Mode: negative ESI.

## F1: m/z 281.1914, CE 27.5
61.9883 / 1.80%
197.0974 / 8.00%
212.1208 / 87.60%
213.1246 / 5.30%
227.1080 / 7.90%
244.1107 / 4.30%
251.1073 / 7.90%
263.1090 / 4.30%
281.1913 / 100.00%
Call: Tentative composition C20H25O-.
Fragment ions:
- m/z 197.0974 C14H13O- loss of C6H12
- m/z 212.1208 C15H16O-•
- m/z 281.1913 C20H25O- precursor

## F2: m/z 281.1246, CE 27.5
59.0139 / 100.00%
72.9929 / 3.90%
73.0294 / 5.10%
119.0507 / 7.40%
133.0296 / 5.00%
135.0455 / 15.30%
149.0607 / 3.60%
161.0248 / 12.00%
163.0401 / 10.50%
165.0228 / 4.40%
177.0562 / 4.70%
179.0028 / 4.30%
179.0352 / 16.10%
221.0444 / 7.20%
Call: Low-mass fragments fit 73.0294 C3H5O2-, 59.0139 C2H3O2-. Candidate ion formulas, none certain: C11H21O8- (score 0.46, explains 69%). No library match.

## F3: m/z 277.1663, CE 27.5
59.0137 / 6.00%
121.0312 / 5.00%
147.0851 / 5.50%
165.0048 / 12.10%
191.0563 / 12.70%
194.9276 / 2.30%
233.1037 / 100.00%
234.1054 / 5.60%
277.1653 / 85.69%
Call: Low-mass fragments fit 59.0137 C2H3O2-. Candidate ion formulas, none certain: C13H25O6- (score 0.44, explains 48%). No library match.

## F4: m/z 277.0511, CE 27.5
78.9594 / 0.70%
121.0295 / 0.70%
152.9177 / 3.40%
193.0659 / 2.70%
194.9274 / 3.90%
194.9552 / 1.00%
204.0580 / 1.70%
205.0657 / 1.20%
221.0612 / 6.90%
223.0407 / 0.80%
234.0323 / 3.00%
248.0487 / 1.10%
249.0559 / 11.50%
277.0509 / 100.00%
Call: Tentative composition C17H9O4-.
Fragment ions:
- m/z 193.0659 C14H9O- loss of C3O3
- m/z 204.0580 C15H8O-•
- m/z 205.0657 C15H9O- loss of C2O3
- m/z 221.0612 C15H9O2- loss of C2O2
- m/z 249.0559 C16H9O3- loss of CO
- m/z 277.0509 C17H9O4- precursor
Chance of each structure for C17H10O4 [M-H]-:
- O=c1c(O)c(-c2ccccc2)oc2ccc3occc3c12 0.14
- 4-(1-benzofuran-2-yl)-6-hydroxychromen-2-one, O=c1cc(-c2cc3ccccc3o2)c2cc(O)ccc2o1 0.04
- none of these 0.82

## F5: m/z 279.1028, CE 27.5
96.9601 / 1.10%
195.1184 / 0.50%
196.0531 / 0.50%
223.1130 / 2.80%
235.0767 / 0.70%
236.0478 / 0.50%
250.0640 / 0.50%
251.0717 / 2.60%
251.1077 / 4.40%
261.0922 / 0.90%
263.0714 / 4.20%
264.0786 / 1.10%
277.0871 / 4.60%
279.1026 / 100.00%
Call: Composition C18H15O3-; not identified further.
Fragment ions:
- m/z 195.1184 C15H15- loss of C3O3
- m/z 196.0531 C13H8O2-•
- m/z 223.1130 C16H15O- loss of C2O2
- m/z 235.0767 C16H11O2- loss of C2H4O
- m/z 236.0478 C15H8O3-•
- m/z 250.0640 C16H10O3-•
- m/z 251.0717 C16H11O3- loss of C2H4
- m/z 251.1077 C17H15O2- loss of CO
- m/z 261.0922 C18H13O2- loss of H2O
- m/z 263.0714 C17H11O3- loss of CH4
- m/z 264.0786 C17H12O3-•
- m/z 279.1026 C18H15O3- precursor

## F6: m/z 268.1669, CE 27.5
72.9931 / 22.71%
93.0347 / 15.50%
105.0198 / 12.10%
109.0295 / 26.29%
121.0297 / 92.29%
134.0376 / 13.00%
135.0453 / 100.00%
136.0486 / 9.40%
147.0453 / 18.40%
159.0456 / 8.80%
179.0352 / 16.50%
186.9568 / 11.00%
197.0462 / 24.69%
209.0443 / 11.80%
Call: Low-mass fragments fit 109.0295 C6H5O2-, 93.0347 C6H5O-, 72.9931 C2HO3-. Possible markers: 93.0347 (phenolate). Candidate ion formulas, none certain: C13H22N3O3- (score 0.15, explains 63%). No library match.

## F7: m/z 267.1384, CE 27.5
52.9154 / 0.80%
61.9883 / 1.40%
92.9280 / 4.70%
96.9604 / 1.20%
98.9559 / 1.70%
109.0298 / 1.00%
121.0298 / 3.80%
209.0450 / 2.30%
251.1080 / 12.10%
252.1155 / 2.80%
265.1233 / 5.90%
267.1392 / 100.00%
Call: Tentative composition C18H19O2-.
Fragment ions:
- m/z 109.0298 C6H5O2-
- m/z 121.0298 C7H5O2-
- m/z 251.1080 C17H15O2- loss of CH4
- m/z 252.1155 C17H16O2-•
- m/z 267.1392 C18H19O2- precursor

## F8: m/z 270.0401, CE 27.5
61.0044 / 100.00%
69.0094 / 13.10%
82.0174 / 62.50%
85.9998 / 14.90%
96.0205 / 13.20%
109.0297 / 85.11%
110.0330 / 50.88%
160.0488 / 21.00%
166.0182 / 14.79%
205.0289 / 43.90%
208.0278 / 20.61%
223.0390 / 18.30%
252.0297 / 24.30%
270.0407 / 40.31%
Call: Mass differences fit H2O to 252.0297. Low-mass fragments fit 109.0297 C6H5O2-, 96.0205 C3H2N3O-, 69.0094 C2HN2O-. Candidate ion formulas, none certain: C6H12N3O7S- (score 0.21, explains 82%). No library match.

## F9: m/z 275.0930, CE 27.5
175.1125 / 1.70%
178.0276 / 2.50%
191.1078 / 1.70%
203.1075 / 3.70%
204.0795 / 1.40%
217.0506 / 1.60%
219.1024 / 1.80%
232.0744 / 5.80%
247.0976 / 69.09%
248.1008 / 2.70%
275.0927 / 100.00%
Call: Tentative composition C15H15O5-.
Fragment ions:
- m/z 203.1075 C13H15O2- loss of C2O3
- m/z 247.0976 C14H15O4- loss of CO
- m/z 275.0927 C15H15O5- precursor

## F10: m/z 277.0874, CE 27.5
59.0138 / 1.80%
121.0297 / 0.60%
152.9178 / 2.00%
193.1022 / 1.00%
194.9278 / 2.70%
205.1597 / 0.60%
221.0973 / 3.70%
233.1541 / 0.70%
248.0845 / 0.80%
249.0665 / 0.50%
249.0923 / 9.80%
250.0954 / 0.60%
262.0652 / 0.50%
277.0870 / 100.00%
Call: Tentative composition C18H13O3-.
Fragment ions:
- m/z 59.0138 C2H3O2-
- m/z 121.0297 C7H5O2-
- m/z 193.1022 C15H13- loss of C3O3
- m/z 221.0973 C16H13O- loss of C2O2
- m/z 249.0923 C17H13O2- loss of CO
- m/z 277.0870 C18H13O3- precursor

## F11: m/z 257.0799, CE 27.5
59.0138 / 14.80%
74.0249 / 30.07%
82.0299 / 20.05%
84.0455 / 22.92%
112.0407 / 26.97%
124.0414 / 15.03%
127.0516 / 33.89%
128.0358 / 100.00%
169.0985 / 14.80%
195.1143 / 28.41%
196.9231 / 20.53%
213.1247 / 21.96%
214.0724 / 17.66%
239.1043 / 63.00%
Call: Possibly a dimer of the ion at 128.0358. Low-mass fragments fit 169.0985 C8H13N2O2-, 128.0358 C5H6NO3-, 127.0516 C5H7N2O2-, 112.0407 C5H6NO2-, 84.0455 C4H6NO-, 82.0299 C4H4NO-, 74.0249 C2H4NO2-, 59.0138 C2H3O2-. Possible markers: 74.0249 (glycinate). No formula scored well. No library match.

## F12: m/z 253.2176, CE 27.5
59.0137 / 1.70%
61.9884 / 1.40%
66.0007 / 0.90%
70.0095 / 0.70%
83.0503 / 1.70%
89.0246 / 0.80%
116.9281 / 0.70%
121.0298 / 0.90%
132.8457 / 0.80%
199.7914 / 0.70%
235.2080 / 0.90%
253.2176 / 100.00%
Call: Tentative composition C16H29O2-.

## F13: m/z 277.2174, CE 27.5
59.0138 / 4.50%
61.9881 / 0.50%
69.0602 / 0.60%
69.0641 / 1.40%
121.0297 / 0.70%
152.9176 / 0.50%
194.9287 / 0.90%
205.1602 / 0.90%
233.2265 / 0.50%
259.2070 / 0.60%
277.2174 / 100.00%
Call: Mass differences fit H2O to 259.2070. Low-mass fragments fit 59.0138 C2H3O2-. No formula scored well. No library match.

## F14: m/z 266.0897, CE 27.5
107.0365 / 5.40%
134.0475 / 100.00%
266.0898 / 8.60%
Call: [M-H]- of C10H13N5O4, probably Adenosine, Nc1ncnc2c1ncn2C1OC(CO)C(O)C1O.
Fragment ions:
- m/z 107.0365 C4H3N4-
- m/z 134.0475 C5H4N5- deprotonated adenine
- m/z 266.0898 C10H12N5O4- precursor
Chance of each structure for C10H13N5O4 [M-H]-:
- Adenosine, Nc1ncnc2c1ncn2C1OC(CO)C(O)C1O 0.78
- none of these 0.22

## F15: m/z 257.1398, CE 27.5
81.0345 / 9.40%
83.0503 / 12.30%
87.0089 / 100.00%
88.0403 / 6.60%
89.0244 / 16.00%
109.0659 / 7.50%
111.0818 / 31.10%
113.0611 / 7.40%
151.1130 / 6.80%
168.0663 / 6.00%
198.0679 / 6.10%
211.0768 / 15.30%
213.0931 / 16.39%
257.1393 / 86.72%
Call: Tentative composition C13H21O5-.
Fragment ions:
- m/z 81.0345 C5H5O-
- m/z 83.0503 C5H7O-
- m/z 87.0089 C3H3O3-
- m/z 89.0244 C3H5O3-
- m/z 109.0659 C7H9O-
- m/z 111.0818 C7H11O-
- m/z 113.0611 C6H9O2-
- m/z 151.1130 C10H15O-
- m/z 257.1393 C13H21O5- precursor

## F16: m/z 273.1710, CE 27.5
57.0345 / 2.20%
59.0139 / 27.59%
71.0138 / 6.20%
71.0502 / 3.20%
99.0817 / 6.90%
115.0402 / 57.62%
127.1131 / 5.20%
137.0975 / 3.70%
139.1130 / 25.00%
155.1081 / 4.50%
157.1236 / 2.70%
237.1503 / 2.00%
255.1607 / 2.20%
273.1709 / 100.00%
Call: A weak lead: FA 14:1;O3, C14H26O5, [M-H]-.
Fragment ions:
- m/z 59.0139 C2H3O2-
- m/z 71.0138 C3H3O2-
- m/z 71.0502 C4H7O-
- m/z 99.0817 C6H11O-
- m/z 115.0402 C5H7O3-
- m/z 127.1131 C8H15O-
- m/z 137.0975 C9H13O-
- m/z 139.1130 C9H15O-
- m/z 155.1081 C9H15O2-
- m/z 157.1236 C9H17O2-
- m/z 273.1709 C14H25O5- precursor

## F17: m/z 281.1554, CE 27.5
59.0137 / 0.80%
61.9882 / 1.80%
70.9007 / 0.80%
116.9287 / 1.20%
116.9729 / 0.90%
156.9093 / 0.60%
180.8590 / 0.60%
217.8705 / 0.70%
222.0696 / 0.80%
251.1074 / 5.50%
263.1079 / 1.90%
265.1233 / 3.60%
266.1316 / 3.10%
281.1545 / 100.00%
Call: Tentative composition C19H21O2-.
Fragment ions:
- m/z 59.0137 C2H3O2-
- m/z 251.1074 C17H15O2- loss of C2H6
- m/z 265.1233 C18H17O2- loss of CH4
- m/z 266.1316 C18H18O2-•
- m/z 281.1545 C19H21O2- precursor

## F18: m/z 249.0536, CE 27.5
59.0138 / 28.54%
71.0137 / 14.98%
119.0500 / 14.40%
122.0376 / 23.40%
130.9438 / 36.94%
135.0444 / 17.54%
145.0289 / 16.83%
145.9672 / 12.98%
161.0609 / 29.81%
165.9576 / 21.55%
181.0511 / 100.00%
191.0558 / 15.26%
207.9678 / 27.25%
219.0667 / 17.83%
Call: Low-mass fragments fit 119.0500 C8H7O-, 71.0137 C3H3O2-, 59.0138 C2H3O2-. No formula scored well. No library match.

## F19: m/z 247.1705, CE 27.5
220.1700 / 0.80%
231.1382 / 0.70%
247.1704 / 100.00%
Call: C16H23O2-; most likely C16H24O2 as [M-H]-. No structure assigned.

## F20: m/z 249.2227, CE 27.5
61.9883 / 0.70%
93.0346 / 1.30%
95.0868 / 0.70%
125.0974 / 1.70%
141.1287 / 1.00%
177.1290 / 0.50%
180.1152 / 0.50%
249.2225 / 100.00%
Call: Tentative composition C17H29O-.
Fragment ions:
- m/z 93.0346 C6H5O-
- m/z 95.0868 C7H11-
- m/z 125.0974 C8H13O-
- m/z 141.1287 C9H17O-
- m/z 177.1290 C12H17O- loss of C5H12
- m/z 249.2225 C17H29O- precursor

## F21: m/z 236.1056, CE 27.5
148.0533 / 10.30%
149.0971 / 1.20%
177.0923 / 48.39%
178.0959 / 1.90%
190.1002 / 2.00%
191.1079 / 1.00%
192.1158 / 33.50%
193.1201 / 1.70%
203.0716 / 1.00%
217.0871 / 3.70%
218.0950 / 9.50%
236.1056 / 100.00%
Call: Mass differences fit H2O to 218.0950, CO2 to 192.1158. Candidate ion formulas, none certain: C9H19NO4P- (score 0.17, explains 86%). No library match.

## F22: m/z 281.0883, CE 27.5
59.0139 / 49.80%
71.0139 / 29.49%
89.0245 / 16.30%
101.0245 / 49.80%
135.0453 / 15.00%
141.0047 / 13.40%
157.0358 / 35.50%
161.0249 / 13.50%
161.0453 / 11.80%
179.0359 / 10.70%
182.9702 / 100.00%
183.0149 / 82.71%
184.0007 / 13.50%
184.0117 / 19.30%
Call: Mass differences fit C6H12O6 to 101.0245. Low-mass fragments fit 101.0245 C4H5O3-, 89.0245 C3H5O3-, 71.0139 C3H3O2-, 59.0139 C2H3O2-. Possible markers: 89.0245 (lactate). No formula scored well. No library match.

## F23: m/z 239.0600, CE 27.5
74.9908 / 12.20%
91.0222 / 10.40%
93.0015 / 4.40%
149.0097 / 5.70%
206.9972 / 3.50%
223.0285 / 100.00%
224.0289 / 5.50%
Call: Candidate ion formulas, none certain: C8H15O6S- (score 0.38, explains 83%). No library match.

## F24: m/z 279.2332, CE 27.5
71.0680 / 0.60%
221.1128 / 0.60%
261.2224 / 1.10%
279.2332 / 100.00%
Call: C18H31O2-; most likely C18H32O2 as [M-H]-. No structure assigned.

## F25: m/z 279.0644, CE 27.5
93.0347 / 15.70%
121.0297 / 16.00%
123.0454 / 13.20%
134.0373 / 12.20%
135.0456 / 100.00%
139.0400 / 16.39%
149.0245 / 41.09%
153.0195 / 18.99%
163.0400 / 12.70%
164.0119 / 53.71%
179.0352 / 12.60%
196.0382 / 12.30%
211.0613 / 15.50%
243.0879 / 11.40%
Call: Mass differences fit HCl to 243.0879. Low-mass fragments fit 139.0400 C7H7O3-, 123.0454 C7H7O2-, 93.0347 C6H5O-. Possible markers: 93.0347 (phenolate). Candidate ion formulas, none certain: C10H16O7P- (score 0.42, explains 89%). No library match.

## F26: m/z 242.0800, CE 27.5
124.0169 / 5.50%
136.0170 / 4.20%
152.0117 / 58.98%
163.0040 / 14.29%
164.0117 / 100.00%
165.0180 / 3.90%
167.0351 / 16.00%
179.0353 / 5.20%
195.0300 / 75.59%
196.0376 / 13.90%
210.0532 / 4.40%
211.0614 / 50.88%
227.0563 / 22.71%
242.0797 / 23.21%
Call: Mass differences fit C2H6O to 196.0376. Candidate ion formulas, none certain: C7H17NO6P- (score 0.69, explains 89%). If C7H17NO6P-: assigned ions: 210.0532 C6H13NO5P-, 196.0376 C5H11NO5P-, 164.0117 C4H7NO4P-, 152.0117 C3H7NO4P-, 136.0170 C3H7NO3P-, 124.0169 C2H7NO3P-. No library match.

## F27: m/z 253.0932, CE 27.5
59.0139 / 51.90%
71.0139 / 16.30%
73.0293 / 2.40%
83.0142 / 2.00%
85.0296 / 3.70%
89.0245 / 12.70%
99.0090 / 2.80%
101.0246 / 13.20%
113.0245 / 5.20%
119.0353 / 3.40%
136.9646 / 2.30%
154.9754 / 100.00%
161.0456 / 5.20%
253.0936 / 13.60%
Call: Composition C9H17O8-; not identified further.

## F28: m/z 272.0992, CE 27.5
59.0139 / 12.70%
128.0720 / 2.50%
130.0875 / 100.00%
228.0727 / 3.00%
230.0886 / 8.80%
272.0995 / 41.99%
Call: Low-mass fragments fit 59.0139 C2H3O2-. Candidate ion formulas, none certain: C8H18NO9- (score 0.33, explains 84%). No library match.

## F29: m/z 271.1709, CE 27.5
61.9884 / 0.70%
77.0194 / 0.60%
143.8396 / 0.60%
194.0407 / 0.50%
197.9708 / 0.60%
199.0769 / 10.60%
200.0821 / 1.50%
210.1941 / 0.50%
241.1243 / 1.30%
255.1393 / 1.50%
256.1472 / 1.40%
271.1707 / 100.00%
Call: C18H23O2-; most likely C18H24O2 as [M-H]-. No structure assigned.
Fragment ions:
- m/z 199.0769 C13H11O2- loss of C5H12
- m/z 241.1243 C16H17O2- loss of C2H6
- m/z 255.1393 C17H19O2- loss of CH4
- m/z 256.1472 C17H20O2-•
- m/z 271.1707 C18H23O2- precursor
Chance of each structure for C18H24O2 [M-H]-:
- Nimbiol, Cc1cc2c(cc1O)C1(C)CCCC(C)(C)C1CC2=O 0.42
- Cc1cc2c(cc1O)C(=O)C1CCCC(C)(C)C1CC2 0.06
- none of these 0.52
